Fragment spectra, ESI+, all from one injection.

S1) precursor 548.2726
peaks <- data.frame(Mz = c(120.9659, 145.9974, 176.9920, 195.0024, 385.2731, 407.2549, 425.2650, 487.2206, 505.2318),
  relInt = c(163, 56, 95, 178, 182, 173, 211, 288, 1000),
  ion = c(NA, "C2H6NNaO3P+", "C3H7NaO5P+", "C3H9NaO6P+", "C25H37O3+", "C25H36NaO3+", NA, "C25H37NaO6P+", "C25H39NaO7P+"))
Best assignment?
Likely the lipid LPE 22:6 (C27H44NO7P, [M+Na]+). Retention 949 s.

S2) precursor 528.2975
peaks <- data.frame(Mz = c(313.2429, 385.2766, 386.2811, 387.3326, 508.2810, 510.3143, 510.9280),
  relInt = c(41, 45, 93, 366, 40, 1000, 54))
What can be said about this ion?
The ion is C27H45NO7P+. The selected precursor is its M+2 isotope peak. Retention 951 s.

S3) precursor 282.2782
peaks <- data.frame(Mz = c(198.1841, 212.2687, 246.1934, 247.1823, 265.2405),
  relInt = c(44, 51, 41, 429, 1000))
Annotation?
Ion formula probably C18H36NO+. Retention 958 s.

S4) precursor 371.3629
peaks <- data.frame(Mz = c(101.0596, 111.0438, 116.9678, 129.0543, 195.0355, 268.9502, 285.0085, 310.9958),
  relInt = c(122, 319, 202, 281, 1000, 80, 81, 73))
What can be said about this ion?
Small ions: 129.0543 C6H9O3+, 111.0438 C6H7O2+, 101.0596 C5H9O2+. Retention 962 s.

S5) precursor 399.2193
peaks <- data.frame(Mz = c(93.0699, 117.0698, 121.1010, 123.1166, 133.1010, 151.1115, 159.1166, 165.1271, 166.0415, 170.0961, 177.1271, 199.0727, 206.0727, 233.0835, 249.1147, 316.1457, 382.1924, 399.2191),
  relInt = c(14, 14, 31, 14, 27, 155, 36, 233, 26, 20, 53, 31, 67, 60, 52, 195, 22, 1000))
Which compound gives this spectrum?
Small ions: 170.0961 C12H12N+, 165.1271 C11H17O+, 159.1166 C12H15+, 151.1115 C10H15O+, 133.1010 C10H13+, 123.1166 C9H15+, 121.1010 C9H13+, 117.0698 C9H9+, 93.0699 C7H9+. Candidate ion formulas, none certain: C24H32ClN2O+ 0.19. Retention 964 s.

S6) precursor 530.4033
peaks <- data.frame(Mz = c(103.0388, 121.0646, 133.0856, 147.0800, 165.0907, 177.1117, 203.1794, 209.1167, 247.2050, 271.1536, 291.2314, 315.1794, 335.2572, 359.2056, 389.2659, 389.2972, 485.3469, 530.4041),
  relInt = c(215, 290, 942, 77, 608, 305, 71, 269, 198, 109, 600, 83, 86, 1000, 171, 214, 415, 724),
  ion = c("C4H7O3+", "C8H9O+", NA, "C10H11O+", "C10H13O2+", NA, "C15H23+", "C12H17O3+", "C17H27O+", "C14H23O5+", "C19H31O2+", "C16H27O6+", NA, "C18H31O7+", NA, NA, "C27H49O7+", "C29H56NO7+ (precursor)"))
What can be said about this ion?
C29H56NO7+; most likely C29H52O7 as [M+NH4]+. No structure assigned. Retention 977 s.
Possible structures for C29H52O7 [M+NH4]+ (probability): 10% CCCCCCCCCc1ccc(OCCOCCOCCOCCOCCOCCOCC)cc1 | 3% CCCCCCCCC(C)(C)c1ccc(OCCOCCOCCOCCOCCOCCO)cc1 (in silico) | 87% none of these

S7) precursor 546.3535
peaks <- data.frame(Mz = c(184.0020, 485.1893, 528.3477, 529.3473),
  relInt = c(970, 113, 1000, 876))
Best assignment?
The ion is C28H53NO7P+. This scan alone may not settle the call. Retention 1002 s.

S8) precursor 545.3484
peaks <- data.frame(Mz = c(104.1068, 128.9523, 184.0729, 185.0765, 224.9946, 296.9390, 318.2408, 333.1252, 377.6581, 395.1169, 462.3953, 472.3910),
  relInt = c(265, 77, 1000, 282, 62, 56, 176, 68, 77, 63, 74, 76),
  ion = c("C5H14NO+", NA, "C5H15NO4P+", NA, NA, NA, NA, "C18H22O4P+", NA, NA, NA, NA))
What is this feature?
Ion formula probably C31H50N2O4P+. Another ion of the same compound would help confirm this. Retention 1003 s.

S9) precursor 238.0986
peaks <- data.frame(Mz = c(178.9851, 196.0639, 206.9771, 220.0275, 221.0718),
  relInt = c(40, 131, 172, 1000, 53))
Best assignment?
The ion is C13H17ClNO+. This scan alone may not settle the call. Much of the strong signal is not assigned to this ion. Retention 1009 s.

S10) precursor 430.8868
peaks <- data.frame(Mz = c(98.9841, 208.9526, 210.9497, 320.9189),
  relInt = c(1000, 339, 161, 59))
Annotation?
Reads as inorganic or metal-containing ion. Retention 1016 s.

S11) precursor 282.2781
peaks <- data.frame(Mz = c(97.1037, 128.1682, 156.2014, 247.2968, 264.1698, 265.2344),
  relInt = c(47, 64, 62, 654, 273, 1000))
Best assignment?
Ion formula probably C18H36NO+. Much of the strong signal is not assigned to this ion. Retention 1023 s.

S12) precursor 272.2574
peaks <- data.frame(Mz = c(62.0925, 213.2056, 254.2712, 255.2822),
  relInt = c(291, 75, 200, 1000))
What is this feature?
The ion is C16H34NO2+. Much of the strong signal is not assigned to this ion. Retention 1048 s.

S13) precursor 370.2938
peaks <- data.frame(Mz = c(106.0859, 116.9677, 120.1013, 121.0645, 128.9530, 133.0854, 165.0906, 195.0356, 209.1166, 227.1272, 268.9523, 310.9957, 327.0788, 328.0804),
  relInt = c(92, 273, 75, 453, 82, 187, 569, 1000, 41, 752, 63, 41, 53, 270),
  ion = c(NA, NA, NA, "C8H9O+", NA, NA, "C10H13O2+", NA, NA, "C12H19O4+", NA, NA, NA, NA))
Annotation?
C21H40NO4+; most likely C21H36O4 as [M+NH4]+. No structure assigned. Retention 1049 s.

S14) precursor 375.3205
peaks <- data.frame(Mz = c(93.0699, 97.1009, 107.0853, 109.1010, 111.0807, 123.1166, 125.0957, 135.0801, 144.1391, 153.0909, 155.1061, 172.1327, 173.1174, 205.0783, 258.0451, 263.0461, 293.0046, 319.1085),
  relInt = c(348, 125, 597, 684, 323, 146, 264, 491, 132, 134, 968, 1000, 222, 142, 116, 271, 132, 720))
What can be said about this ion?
Small ions: 173.1174 C9H17O3+, 135.0801 C9H11O+, 125.0957 C8H13O+, 123.1166 C9H15+, 111.0807 C7H11O+, 109.1010 C8H13+, 107.0853 C8H11+, 97.1009 C7H13+, 93.0699 C7H9+. Retention 1052 s.

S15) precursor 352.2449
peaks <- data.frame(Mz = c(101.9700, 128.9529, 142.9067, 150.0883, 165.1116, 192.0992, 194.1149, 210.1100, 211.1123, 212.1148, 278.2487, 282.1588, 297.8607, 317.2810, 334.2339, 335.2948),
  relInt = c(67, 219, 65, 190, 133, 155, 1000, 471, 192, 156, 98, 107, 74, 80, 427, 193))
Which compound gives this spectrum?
Candidate ion formulas, none certain: C18H35NNaO4+ 0.11. Retention 1061 s.

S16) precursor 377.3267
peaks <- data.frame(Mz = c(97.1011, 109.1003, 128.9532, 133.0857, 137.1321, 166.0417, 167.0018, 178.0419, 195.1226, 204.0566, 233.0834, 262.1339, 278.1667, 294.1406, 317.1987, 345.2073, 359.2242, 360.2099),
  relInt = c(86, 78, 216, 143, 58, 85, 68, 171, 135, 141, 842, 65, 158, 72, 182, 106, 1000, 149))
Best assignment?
Small ions: 137.1321 C10H17+, 133.0857 C6H13O3+, 109.1003 C8H13+, 97.1011 C7H13+. Retention 1063 s.

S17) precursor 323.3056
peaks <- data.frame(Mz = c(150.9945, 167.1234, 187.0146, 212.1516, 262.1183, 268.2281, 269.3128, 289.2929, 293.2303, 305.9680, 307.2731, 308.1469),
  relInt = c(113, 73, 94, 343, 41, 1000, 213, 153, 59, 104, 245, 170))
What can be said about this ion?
Ion formula probably C20H39N2O+. This scan alone may not settle the call. Much of the strong signal is not assigned to this ion. Retention 1069 s.

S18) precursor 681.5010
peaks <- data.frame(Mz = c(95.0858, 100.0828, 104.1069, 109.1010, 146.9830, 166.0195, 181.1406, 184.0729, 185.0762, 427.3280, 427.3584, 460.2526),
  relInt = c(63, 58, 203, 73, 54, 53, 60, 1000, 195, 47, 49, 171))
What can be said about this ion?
Small ions: 109.1010 C8H13+, 104.1069 C5H14NO+, 95.0858 C7H11+. Commonly read as 104.1069 (choline), though other structures fit. Retention 1077 s.

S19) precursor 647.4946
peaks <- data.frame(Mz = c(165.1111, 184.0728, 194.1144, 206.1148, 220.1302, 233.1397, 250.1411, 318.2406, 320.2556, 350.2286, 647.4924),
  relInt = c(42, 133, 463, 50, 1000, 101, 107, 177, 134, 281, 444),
  ion = c("C7H17O4+", NA, "C9H17NNaO2+", "C10H17NNaO2+", "C11H19NNaO2+", "C14H19NO2+•", "C12H21NNaO3+", "C18H33NNaO2+", "C18H35NNaO2+", "C18H33NNaO4+", "C36H68N2NaO6+ (precursor)"))
Best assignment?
C36H68N2NaO6+; most likely C36H68N2O6 as [M+Na]+. No structure assigned. Retention 1078 s.

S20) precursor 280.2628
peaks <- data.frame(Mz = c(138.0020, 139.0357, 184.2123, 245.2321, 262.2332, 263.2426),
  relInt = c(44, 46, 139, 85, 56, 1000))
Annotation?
Ion formula probably C18H34NO+. Retention 1106 s.

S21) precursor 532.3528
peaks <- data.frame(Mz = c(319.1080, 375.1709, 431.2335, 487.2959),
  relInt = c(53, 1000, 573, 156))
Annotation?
Precursor loses C2H7N to 487.2959. Candidate ion formulas, none certain: C31H51NO4P+ 0.59. The first would be C31H50NO4P as [M+H]+. If C31H51NO4P+: fragments: 487.2959 C29H44O4P+, 431.2335 C25H36O4P+, 375.1709 C21H28O4P+, 319.1080 C17H20O4P+. Retention 1109 s.

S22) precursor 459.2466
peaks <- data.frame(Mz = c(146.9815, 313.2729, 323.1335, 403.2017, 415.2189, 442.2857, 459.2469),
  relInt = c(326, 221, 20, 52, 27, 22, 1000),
  ion = c("C2H5NaO4P+", "C19H37O3+", NA, NA, NA, NA, "C21H41NaO7P+ (precursor)"))
Identity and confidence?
Tentatively C=COP(=O)(O)OCC(O)COC(=O)CCCCCCCCCCCCCCC or a related isomer (C21H41O7P, [M+Na]+). Retention 1111 s.
Possible structures for C21H41O7P [M+Na]+ (probability): 25% C=COP(=O)(O)OCC(O)COC(=O)CCCCCCCCCCCCCCC | 10% CCCCCCCCCCCCCCCC(=O)OCC(O)COP1(=O)OCCO1 (in silico) | 65% none of these

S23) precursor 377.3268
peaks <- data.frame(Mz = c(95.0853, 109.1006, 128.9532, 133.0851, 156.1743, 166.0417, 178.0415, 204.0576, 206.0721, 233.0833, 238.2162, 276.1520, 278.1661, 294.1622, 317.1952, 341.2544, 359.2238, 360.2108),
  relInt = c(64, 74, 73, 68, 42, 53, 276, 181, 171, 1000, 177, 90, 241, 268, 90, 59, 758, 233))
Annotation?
Small ions: 109.1006 C8H13+, 95.0853 C7H11+. Retention 1125 s.

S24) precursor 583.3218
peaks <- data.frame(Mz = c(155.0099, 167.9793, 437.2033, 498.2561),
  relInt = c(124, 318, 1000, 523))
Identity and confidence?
Ion formula probably C27H52O11P+. This scan alone may not settle the call. Retention 1131 s.

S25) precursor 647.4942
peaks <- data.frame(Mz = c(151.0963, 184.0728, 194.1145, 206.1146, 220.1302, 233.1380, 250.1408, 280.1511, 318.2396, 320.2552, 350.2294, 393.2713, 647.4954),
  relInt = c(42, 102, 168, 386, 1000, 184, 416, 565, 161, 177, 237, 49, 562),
  ion = c("C6H15O4+", NA, "C9H17NNaO2+", "C10H17NNaO2+", "C11H19NNaO2+", "C11H21O5+", "C12H21NNaO3+", "C13H23NNaO4+", "C18H33NNaO2+", "C18H35NNaO2+", "C18H33NNaO4+", "C20H38N2NaO4+", "C36H68N2NaO6+ (precursor)"))
Best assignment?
C36H68N2NaO6+; most likely C36H68N2O6 as [M+Na]+. No structure assigned. Retention 1139 s.

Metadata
Species: Mus musculus
MS platform: LTQ Orbitrap Velos
Study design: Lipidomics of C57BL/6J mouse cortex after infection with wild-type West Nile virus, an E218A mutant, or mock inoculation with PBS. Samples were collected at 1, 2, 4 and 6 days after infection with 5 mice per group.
Material: brain cortex
Extract: MPLEx chloroform/methanol, lipid phase
Treatment: West Nile virus E218A mutant
Method: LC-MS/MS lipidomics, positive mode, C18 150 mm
Time: 4 days
Strain: C57BL/6J
Dataset: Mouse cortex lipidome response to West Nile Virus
Keywords: omics, lipidomics, WNV
MassIVE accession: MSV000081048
